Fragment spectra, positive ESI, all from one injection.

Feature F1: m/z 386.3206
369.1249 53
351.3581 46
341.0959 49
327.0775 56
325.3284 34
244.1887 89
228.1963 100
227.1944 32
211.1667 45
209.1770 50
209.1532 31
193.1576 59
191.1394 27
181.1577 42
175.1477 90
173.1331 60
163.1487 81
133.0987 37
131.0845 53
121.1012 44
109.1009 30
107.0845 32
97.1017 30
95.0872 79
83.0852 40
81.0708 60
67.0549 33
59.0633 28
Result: Fragments with one fitting formula: 173.1331 C13H17+, 163.1487 C12H19+, 121.1012 C9H13+, 109.1009 C8H13+, 97.1017 C7H13+, 83.0852 C6H11+, 81.0708 C6H9+, 67.0549 C5H7+. No confident formula. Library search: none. Retention 3.4 min.

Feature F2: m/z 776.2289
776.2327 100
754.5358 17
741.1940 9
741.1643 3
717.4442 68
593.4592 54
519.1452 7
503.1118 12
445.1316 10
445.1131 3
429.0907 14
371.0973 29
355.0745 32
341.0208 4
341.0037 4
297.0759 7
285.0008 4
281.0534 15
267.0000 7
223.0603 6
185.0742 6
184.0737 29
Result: Reads as siloxane background ion. A better scan would help confirm this. Confidence 0.93. Retention 5.6 min.

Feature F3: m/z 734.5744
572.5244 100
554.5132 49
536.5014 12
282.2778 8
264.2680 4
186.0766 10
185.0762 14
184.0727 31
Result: Neutral losses: C6H10O5 to 572.5244, C6H12O6 to 554.5132. No confident formula. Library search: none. Retention 5.7 min.

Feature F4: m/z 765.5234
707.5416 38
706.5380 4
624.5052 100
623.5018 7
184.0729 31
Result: Ion formula probably C43H75NO8P+. The selected precursor is its M+1 isotope peak. Confidence 0.73. Retention 6.1 min.

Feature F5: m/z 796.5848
796.5830 100 C45H83NO8P+ (precursor)
784.5823 3
779.5619 2 C45H80O8P+ (loss of NH3)
737.4499 6
607.5593 1
580.5377 13
579.5358 2 C37H71O4+
184.0734 18 C5H15NO4P+
Result: Ion formula probably C45H83NO8P+. Confidence 0.65. Retention 6.4 min.

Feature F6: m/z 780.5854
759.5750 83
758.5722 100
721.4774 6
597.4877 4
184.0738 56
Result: Ion formula probably C43H84NNaO7P+. This spectrum alone may not be enough to confirm it. Some main peaks are unassigned, so the spectrum may be mixed. Retention 6.5 min.

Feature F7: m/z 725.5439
707.5201 6
584.5122 57
583.5121 4 C39H67O3+
485.2864 9
484.2820 7
365.2646 39
364.2625 54 C22H36O4+•
362.2785 100
361.2736 78 C23H37O3+
279.2702 7 C19H35O+
266.2828 5
203.1805 4 C15H23+
Result: Ion formula probably C42H78O7P+. This ion alone may not settle the call. Confidence 0.66. Retention 6.8 min.

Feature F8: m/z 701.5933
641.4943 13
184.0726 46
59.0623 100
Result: Ion formula probably C40H82N2O5P+. Retention 7.8 min.

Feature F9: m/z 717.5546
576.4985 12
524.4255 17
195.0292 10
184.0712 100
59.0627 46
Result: Ion formula probably C39H78N2O7P+. Retention 8.2 min.

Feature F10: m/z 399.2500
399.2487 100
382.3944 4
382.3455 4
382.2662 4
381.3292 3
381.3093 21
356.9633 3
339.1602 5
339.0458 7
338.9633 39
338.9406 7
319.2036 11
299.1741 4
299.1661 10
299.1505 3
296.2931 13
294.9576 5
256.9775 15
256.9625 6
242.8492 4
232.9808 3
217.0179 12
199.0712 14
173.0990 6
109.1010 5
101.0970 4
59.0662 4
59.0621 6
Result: Ion formula probably C18H40O7P+. Retention 8.8 min.

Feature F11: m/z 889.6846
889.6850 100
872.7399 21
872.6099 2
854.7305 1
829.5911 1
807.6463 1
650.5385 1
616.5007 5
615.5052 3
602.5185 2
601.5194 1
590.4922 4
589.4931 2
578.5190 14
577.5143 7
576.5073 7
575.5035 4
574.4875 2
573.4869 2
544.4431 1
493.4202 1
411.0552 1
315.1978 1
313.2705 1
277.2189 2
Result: The ion is C55H94NaO7+. This ion alone may not settle the call. Retention 9.7 min.

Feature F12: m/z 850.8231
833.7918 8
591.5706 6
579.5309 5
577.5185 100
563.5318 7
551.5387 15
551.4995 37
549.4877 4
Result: Ion formula probably C54H108NO5+. Retention 11.1 min.

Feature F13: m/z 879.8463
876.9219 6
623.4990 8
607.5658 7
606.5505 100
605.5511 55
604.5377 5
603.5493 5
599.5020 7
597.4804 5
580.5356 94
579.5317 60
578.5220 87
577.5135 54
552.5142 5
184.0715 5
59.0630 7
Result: The ion is C55H111N2O5+. This ion alone may not settle the call. Retention 11.3 min.

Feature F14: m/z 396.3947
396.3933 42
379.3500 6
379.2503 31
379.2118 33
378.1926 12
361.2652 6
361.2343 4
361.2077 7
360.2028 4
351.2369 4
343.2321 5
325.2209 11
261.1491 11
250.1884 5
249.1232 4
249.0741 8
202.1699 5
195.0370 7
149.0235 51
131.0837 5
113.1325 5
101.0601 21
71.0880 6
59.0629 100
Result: Fragments with one fitting formula: 113.1325 C8H17+, 101.0601 C5H9O2+. No confident formula. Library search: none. Retention 11.8 min.

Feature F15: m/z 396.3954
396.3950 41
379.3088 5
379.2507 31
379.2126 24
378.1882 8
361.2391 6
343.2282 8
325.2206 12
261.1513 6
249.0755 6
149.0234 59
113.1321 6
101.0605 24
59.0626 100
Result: Fragments with one fitting formula: 113.1321 C8H17+, 101.0605 C5H9O2+. No confident formula. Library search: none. Retention 14.1 min.

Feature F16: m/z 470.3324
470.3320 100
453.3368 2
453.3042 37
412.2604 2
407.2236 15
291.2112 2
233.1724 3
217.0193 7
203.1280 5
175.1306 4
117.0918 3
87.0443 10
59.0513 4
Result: Fragments with one fitting formula: 117.0918 C6H13O2+, 87.0443 C4H7O2+. No confident formula. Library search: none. Retention 15.2 min.

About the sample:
Sample origin: Homo sapiens
Study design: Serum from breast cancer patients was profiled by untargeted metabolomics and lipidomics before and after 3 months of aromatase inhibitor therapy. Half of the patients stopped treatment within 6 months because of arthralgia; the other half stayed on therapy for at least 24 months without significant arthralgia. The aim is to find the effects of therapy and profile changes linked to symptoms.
Clinical group: no significant arthralgia, stayed on therapy
Time: baseline
Material: serum
Method: positive mode
Treatment: before aromatase inhibitor therapy
Data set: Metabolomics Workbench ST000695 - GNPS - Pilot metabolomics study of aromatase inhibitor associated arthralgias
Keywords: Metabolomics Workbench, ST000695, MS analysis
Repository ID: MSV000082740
